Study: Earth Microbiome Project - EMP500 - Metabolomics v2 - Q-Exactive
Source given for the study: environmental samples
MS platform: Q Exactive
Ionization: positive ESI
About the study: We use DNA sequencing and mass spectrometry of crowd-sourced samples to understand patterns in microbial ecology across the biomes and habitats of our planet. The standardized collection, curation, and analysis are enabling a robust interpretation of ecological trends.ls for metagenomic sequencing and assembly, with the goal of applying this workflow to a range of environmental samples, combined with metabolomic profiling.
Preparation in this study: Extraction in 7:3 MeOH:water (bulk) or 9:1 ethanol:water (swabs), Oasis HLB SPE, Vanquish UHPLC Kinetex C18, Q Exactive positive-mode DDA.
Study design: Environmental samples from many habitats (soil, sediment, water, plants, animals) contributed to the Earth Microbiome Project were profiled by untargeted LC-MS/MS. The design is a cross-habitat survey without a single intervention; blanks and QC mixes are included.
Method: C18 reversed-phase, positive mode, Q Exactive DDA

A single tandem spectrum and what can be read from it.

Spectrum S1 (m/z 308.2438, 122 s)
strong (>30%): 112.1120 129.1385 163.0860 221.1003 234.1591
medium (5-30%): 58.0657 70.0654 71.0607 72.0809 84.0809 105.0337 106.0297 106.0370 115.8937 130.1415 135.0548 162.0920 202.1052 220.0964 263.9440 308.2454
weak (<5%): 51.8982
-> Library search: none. No formula scored well. Fragments with one fitting formula: 129.1385 C7H17N2+, 84.0809 C5H10N+, 72.0809 C4H10N+, 71.0607 C3H7N2+, 70.0654 C4H8N+, 58.0657 C3H8N+. Commonly read as 70.0654 (proline immonium), though other structures fit.
